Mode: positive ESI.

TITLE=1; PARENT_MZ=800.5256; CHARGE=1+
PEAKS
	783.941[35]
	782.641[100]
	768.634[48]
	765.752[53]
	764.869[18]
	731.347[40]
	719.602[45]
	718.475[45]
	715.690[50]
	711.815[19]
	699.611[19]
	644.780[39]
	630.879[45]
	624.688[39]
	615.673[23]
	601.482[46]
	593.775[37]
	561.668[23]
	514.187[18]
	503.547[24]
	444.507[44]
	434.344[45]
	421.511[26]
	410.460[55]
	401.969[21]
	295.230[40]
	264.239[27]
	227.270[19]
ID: Ion formula C42H70N7O8+; adduct and structure open. Another ion of the same compound would help confirm this. Some main peaks are unassigned, so the spectrum may be mixed. Eluted at 641 s.

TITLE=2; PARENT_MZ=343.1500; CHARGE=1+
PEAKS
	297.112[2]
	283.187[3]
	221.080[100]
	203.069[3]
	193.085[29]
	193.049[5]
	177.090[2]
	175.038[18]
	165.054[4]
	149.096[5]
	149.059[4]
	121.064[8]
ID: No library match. Ranked ion formulas (unconfirmed): C15H23N2O7+ 0.10; C18H24NaO5+ 0.08. Eluted at 684 s.

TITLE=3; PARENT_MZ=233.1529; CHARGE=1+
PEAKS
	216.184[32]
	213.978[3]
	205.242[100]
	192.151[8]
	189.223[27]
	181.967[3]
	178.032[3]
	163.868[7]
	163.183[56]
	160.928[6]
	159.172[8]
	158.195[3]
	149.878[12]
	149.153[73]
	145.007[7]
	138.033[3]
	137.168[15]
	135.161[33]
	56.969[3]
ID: Ion formula C15H21O2+; adduct and structure open. This scan alone may not settle the call. Some main peaks are unassigned, so the spectrum may be mixed. Eluted at 675 s.

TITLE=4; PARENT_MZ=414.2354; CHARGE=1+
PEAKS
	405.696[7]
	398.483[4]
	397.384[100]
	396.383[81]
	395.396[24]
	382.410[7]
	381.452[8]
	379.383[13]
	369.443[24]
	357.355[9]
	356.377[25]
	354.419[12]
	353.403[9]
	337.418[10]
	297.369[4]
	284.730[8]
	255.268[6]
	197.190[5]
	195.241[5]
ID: Best ion formula, uncertain: C21H33N3NaO4+. Another ion of the same compound would help confirm this. Eluted at 648 s.

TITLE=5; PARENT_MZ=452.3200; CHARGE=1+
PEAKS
	393.257[3]
	317.195[55]
	273.169[4]
	261.133[13]
	255.158[30]
	217.107[36] <C10H17O5+>
	201.112[2]
	173.080[13] <C8H13O4+>
	163.132[100] <C8H19O3+>
	157.086[20] <C8H13O3+>
	155.070[63] <C8H11O3+>
	145.122[73] <C8H17O2+>
	111.044[10] <C6H7O2+>
	107.070[14] <C4H11O3+>
	101.096[4] <C6H13O+>
ID: [M+NH4]+ of C22H42O8, probably Bis[2-(2-butoxyethoxy)ethyl] hexandioate, CCCCOCCOCCOC(=O)CCCCC(=O)OCCOCCOCCCC. Eluted at 684 s.
Candidates for C22H42O8 [M+NH4]+, with the chance of each: 0.72 Bis[2-(2-butoxyethoxy)ethyl] hexandioate, CCCCOCCOCCOC(=O)CCCCC(=O)OCCOCCOCCCC | 0.07 bis[2-[2-(2-methylpropoxy)ethoxy]ethyl] hexanedioate, CC(C)COCCOCCOC(=O)CCCCC(=O)OCCOCCOCC(C)C | 0.03 bis[2-(2-butoxyethoxy)ethyl] 3-methylpentanedioate, CCCCOCCOCCOC(=O)CC(C)CC(=O)OCCOCCOCCCC | 0.18 none of these

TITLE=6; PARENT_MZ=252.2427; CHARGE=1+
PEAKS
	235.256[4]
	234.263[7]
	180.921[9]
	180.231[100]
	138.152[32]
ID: Ion formula C15H30N3+; adduct and structure open. This scan alone may not settle the call. Some main peaks are unassigned, so the spectrum may be mixed. Eluted at 692 s.

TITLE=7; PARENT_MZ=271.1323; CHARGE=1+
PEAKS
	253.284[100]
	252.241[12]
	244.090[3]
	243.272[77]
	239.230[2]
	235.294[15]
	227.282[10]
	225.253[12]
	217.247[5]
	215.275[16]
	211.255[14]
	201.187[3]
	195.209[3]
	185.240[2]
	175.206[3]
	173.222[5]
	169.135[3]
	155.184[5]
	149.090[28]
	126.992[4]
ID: Ion formula C17H19O3+; adduct and structure open. This scan alone may not settle the call. Some main peaks are unassigned, so the spectrum may be mixed. Eluted at 689 s.

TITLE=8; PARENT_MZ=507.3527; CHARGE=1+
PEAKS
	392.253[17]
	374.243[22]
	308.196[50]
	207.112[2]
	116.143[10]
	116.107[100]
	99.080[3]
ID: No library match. Ranked ion formulas (unconfirmed): C27H47N4O5+ 0.13. By mass alone: 116.143 C7H18N+. Eluted at 647 s.

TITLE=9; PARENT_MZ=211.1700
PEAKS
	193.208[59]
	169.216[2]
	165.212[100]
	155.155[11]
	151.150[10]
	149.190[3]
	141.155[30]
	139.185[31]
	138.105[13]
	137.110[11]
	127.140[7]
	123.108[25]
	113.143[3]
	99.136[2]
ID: Ion formula C13H23O2+; adduct and structure open. This scan alone may not settle the call. Some main peaks are unassigned, so the spectrum may be mixed. Eluted at 663 s.

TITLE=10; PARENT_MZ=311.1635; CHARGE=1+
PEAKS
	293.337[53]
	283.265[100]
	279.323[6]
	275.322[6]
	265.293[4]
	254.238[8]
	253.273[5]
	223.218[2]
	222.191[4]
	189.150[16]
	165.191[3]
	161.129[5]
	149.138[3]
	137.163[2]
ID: Ion formula C20H23O3+; adduct and structure open. This scan alone may not settle the call. Some main peaks are unassigned, so the spectrum may be mixed. Eluted at 695 s.

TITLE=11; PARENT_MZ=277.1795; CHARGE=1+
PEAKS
	277.179[96] <C17H25O3+ precursor>
	221.117[100] <C13H17O3+>
	193.122[5] <C12H17O2+>
	165.054[17] <C9H9O3+>
	155.106[3]
	109.101[3]
ID: Ion C17H25O3+, likely [M+H]+ of C17H24O3; structure open. Eluted at 658 s.

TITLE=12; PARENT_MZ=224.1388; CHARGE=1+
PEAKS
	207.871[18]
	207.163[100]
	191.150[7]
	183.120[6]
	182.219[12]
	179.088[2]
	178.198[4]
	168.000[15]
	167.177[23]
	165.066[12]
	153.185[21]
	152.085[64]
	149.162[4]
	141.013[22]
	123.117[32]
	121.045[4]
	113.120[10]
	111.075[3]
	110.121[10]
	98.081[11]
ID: Ion formula C11H18N3O2+; adduct and structure open. This scan alone may not settle the call. Some main peaks are unassigned, so the spectrum may be mixed. Eluted at 647 s.

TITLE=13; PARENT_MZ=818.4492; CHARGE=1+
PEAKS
	601.322[2]
	511.252[3]
	401.216[25] <C20H33O8+>
	383.206[6] <C20H31O7+>
	329.159[14] <C16H25O7+>
	311.148[6] <C16H23O6+>
	293.138[2]
	273.169[2]
	255.158[22] <C14H23O4+>
	221.081[2]
	201.112[100] <C10H17O4+>
	183.101[41] <C10H15O3+>
	147.065[8] <C6H11O4+>
	129.054[41] <C6H9O3+>
	111.044[38] <C6H7O2+>
	101.060[11] <C5H9O2+>
ID: [M+NH4]+ of C40H64O16; best candidate, uncertain: O=C1CCCCC(=O)OCCCCOC(=O)CCCCC(=O)OCCCCOC(=O)CCCCC(=O)OCCCCOC(=O)CCCCC(=O)OCCCCO1. Eluted at 686 s.
Candidates for C40H64O16 [M+NH4]+, with the chance of each: 0.61 O=C1CCCCC(=O)OCCCCOC(=O)CCCCC(=O)OCCCCOC(=O)CCCCC(=O)OCCCCOC(=O)CCCCC(=O)OCCCCO1 | 0.39 none of these

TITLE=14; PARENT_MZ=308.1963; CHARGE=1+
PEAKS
	290.338[8]
	225.232[12]
	224.269[51]
	207.907[4]
	207.184[100] <C13H23N2+>
ID: Ion C16H26N3O3+, likely [M+H]+ of C16H25N3O3; structure open. Eluted at 678 s.
Candidates, with the chance of each: 0.30 CN(C)c1ccc(C(=O)NCCCCCCC(=O)NO)cc1 as [M+H]+ | 0.05 Procaterol, CCC(NC(C)C)C(O)c1ccc(O)c2nc(O)ccc12 as [M+NH4]+ | 0.65 none of these

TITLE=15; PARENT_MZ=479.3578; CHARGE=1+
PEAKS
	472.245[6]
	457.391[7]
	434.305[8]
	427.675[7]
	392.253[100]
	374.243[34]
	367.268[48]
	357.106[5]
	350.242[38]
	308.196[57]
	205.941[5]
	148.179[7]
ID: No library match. Ranked ion formulas (unconfirmed): C26H47N4O4+ 0.09. Eluted at 688 s.

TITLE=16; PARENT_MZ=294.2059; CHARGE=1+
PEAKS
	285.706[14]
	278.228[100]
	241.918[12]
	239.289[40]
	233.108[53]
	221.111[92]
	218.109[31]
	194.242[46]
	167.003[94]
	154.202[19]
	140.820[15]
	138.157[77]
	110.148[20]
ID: Best ion formula, uncertain: C17H28NO3+. Some main peaks are unassigned, so the spectrum may be mixed. Eluted at 659 s.

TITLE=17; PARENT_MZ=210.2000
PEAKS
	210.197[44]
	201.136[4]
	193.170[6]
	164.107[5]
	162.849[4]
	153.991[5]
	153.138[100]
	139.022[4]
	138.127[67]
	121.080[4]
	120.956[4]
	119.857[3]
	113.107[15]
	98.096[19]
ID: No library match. Formula: undetermined. Eluted at 694 s.

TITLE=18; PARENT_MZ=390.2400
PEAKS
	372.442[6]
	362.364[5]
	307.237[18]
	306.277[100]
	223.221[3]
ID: Best ion formula, uncertain: C21H32N3O4+. This scan alone may not settle the call. Some main peaks are unassigned, so the spectrum may be mixed. Eluted at 694 s.

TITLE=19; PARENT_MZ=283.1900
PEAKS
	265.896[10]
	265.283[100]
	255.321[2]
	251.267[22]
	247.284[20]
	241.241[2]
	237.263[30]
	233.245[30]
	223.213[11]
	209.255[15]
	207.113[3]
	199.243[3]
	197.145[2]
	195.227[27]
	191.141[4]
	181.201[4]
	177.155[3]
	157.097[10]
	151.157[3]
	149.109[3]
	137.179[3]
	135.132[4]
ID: Best ion formula, uncertain: C16H27O4+. This scan alone may not settle the call. Some main peaks are unassigned, so the spectrum may be mixed. Eluted at 667 s.

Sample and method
Sample origin: Homo sapiens
Acquired on: LTQ Orbitrap Velos
Preparation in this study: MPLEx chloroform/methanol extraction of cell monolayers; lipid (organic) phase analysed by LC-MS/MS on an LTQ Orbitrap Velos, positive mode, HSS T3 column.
Time: 12 h
Material: primary human airway epithelial cells
Method: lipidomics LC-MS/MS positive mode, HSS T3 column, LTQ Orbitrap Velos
Treatment: icMERS-CoV infection
Data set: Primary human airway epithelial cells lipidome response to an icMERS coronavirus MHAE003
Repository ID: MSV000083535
